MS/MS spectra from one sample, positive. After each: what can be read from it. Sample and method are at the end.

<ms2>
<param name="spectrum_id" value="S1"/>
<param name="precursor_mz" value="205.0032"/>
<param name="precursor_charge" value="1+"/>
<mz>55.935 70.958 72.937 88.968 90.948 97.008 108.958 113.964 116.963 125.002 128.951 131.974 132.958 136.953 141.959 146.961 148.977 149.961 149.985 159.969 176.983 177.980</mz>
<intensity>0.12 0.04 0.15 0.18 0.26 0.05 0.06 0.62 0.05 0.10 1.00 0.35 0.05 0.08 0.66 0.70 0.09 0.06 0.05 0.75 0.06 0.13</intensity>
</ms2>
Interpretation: Reads as inorganic or metal-containing ion. (p = 0.80). tR 0.3 min.

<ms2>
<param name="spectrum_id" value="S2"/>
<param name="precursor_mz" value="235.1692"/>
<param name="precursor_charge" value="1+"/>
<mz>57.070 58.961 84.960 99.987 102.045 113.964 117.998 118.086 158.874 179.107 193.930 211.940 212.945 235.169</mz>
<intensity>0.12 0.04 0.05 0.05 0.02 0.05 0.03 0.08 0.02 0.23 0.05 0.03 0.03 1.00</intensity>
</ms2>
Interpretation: Likely 3,5-Ditert-butyl-4-hydroxybenzaldehyde, CC(C)(C)c1cc(C=O)cc(C(C)(C)C)c1O (C15H22O2, [M+H]+). tR 0.5 min.

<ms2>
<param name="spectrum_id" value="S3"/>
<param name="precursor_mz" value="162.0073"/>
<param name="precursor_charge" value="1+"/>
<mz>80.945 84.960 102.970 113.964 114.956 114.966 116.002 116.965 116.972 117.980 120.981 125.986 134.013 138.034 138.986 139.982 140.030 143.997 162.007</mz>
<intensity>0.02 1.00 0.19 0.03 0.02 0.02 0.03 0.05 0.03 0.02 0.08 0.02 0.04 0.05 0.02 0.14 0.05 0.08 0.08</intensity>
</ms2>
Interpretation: Reads as inorganic or metal-containing ion. (p = 0.80). tR 0.5 min.

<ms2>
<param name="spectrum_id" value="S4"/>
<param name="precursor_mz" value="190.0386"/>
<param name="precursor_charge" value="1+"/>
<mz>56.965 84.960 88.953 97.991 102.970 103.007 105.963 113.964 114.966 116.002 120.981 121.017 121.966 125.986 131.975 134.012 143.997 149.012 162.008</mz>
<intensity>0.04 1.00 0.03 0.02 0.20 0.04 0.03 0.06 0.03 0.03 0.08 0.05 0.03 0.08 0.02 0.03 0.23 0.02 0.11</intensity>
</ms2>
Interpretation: Probably not a sample metabolite as such: calcium adduct ion, CaC5H12NO4+. (p = 0.96). tR 0.3 min.

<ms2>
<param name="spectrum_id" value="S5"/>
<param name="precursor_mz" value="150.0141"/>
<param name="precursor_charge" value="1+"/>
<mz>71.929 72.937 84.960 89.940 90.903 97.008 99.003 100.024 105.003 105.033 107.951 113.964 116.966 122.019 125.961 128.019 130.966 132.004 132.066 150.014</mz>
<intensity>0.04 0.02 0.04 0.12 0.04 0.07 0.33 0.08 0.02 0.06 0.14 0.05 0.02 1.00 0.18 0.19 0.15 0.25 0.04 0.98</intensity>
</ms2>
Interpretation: Losses from the precursor: H2O to 132.004, CO to 122.019. tR 0.7 min.

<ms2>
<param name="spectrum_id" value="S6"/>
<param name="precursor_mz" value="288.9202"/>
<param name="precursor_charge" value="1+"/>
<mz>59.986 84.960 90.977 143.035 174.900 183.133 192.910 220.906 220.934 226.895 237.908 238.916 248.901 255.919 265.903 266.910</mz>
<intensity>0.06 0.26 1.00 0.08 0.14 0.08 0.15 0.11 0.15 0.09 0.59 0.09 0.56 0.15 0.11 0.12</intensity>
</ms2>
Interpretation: Reads as inorganic or metal-containing ion. (p = 0.80). tR 1.3 min.

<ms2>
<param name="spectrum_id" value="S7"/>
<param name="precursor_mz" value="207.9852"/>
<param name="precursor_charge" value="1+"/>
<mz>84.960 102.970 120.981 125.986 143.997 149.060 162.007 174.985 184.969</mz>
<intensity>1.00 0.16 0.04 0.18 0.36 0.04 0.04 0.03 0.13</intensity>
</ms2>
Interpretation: Reads as inorganic or metal-containing ion. (p = 0.80). tR 0.6 min.

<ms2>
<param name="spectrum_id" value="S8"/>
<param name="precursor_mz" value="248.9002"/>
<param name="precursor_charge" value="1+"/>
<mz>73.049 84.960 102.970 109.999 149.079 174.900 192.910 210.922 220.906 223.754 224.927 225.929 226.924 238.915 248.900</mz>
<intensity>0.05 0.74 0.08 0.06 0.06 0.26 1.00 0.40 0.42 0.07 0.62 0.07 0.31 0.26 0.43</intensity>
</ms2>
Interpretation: Reads as inorganic or metal-containing ion. (p = 0.80). tR 0.4 min.

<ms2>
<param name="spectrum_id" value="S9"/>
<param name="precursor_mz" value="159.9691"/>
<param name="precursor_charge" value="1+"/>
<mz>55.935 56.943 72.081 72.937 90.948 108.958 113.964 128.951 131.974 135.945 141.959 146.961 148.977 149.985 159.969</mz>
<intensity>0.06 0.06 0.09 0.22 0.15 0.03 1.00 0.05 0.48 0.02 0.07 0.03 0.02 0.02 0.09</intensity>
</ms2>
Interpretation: Reads as inorganic or metal-containing ion. (p = 0.80). tR 0.5 min.

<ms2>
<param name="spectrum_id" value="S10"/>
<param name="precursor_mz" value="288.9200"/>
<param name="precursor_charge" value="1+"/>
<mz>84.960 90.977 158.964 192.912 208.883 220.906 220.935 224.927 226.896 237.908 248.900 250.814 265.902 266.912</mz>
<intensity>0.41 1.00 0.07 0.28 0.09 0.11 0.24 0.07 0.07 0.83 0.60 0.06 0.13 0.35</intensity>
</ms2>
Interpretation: Reads as inorganic or metal-containing ion. (p = 0.80). tR 1.0 min.

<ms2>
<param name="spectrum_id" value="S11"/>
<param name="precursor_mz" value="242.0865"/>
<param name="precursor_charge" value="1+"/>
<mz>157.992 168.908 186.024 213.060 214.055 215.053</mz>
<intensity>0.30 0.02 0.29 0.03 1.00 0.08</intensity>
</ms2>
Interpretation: Losses from the precursor: C2H4 to 214.055, C4H8 to 186.024. tR 0.4 min.

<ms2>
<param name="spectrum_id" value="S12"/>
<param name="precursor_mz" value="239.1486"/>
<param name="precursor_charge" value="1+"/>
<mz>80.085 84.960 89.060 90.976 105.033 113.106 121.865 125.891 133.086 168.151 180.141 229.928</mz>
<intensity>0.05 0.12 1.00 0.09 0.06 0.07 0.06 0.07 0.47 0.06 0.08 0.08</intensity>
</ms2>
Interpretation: Tentatively pentaethylene glycol, OCCOCCOCCOCCOCCO (C10H22O6, [M+H]+). (p = 0.56). tR 0.7 min.
Peak assignments: m/z 133.086 C6H13O3+; m/z 105.033 C7H5O+; m/z 89.060 C4H9O2+
Possible structures for C10H22O6 [M+H]+ (probability): pentaethylene glycol, OCCOCCOCCOCCOCCO 56%; not listed 44%

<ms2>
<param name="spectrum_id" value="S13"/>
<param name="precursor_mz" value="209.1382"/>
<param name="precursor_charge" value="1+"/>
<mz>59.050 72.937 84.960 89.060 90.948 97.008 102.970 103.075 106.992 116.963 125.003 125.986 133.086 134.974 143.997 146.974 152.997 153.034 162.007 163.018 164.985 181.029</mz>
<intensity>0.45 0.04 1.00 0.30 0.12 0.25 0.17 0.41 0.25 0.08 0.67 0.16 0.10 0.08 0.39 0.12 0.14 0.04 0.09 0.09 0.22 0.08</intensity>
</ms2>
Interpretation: Best ion formula, uncertain: C9H21O5+. Some main peaks are unassigned, so the spectrum may be mixed. tR 0.3 min.

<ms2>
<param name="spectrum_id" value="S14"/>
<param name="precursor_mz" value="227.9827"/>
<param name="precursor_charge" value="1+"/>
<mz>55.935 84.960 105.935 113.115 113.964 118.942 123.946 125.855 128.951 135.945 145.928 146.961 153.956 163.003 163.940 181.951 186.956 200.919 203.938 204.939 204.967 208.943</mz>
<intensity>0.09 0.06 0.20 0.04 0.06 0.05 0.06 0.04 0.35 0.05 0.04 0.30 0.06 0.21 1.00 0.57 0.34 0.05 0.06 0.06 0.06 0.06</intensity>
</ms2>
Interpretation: Reads as inorganic or metal-containing ion. (p = 0.80). tR 1.3 min.

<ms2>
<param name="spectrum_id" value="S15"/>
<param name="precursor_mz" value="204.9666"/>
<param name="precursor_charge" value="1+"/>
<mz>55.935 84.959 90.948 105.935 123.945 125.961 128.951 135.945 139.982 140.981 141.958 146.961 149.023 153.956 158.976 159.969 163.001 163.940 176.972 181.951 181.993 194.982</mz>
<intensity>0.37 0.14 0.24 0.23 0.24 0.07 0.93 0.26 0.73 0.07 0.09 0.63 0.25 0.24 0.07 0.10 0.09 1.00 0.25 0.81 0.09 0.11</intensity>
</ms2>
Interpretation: Reads as inorganic or metal-containing ion. (p = 0.80). tR 1.0 min.

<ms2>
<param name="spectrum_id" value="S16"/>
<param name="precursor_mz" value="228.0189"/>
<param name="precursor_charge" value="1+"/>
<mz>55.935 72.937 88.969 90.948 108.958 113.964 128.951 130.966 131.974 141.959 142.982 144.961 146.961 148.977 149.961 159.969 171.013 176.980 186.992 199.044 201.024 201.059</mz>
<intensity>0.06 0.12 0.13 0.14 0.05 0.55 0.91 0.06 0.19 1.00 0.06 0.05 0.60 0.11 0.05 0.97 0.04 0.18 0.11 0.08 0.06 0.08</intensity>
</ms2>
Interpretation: Reads as inorganic or metal-containing ion. (p = 0.80). tR 0.4 min.

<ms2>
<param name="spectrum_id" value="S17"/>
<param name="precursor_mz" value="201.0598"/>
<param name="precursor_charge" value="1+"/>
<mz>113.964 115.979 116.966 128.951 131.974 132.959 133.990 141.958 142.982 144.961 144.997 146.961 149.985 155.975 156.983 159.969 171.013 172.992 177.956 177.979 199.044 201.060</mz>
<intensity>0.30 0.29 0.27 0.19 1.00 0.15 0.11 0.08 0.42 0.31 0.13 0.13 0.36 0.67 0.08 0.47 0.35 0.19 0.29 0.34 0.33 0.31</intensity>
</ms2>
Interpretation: Reads as inorganic or metal-containing ion. (p = 0.80). tR 0.4 min.

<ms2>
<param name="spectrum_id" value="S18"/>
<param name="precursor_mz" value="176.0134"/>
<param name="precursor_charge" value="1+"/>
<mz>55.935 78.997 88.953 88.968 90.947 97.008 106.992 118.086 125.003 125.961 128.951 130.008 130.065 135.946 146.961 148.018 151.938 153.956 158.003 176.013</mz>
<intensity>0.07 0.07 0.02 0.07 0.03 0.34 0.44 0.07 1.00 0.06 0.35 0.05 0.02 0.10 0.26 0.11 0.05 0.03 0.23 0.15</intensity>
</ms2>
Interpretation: Losses from the precursor: H2O to 158.003, CO to 148.018. tR 0.5 min.

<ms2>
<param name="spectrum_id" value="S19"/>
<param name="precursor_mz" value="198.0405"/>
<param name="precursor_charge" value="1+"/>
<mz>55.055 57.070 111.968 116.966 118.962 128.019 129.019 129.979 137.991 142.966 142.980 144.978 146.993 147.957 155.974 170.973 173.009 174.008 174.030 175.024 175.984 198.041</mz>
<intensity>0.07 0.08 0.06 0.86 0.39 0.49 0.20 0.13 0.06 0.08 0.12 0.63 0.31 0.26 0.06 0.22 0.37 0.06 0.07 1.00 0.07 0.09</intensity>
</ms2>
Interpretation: Losses from the precursor: C5H8 to 129.979. tR 0.4 min.

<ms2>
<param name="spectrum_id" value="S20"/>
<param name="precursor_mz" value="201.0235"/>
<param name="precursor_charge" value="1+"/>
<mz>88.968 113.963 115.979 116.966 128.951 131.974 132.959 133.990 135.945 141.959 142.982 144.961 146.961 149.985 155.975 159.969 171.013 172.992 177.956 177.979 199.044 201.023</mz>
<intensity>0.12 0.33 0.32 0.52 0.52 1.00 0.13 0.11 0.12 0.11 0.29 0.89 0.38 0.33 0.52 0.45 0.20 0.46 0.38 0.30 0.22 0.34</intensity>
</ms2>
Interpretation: Reads as inorganic or metal-containing ion. (p = 0.80). tR 0.5 min.

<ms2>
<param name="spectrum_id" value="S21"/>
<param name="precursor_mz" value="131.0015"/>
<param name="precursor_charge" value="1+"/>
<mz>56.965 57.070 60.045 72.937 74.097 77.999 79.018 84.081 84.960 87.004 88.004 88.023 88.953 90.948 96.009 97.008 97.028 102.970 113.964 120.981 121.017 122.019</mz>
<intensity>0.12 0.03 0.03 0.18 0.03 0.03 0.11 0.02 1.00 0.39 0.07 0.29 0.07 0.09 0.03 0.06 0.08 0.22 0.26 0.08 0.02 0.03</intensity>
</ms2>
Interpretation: Losses from the precursor: C2H4 to 102.970, C2H6O to 84.960. tR 0.3 min.

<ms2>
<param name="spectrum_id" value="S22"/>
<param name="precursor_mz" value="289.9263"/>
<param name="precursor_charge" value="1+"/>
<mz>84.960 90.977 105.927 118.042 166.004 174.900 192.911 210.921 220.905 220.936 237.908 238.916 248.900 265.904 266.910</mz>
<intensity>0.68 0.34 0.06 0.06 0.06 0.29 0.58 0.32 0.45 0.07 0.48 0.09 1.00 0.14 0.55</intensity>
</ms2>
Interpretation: Reads as inorganic or metal-containing ion. (p = 0.80). tR 0.8 min.

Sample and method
MS platform: Q Exactive
Run type: blank
Method: C18 RP-UHPLC, positive mode, Q Exactive
Data set: FOOD Project - Baby Formula
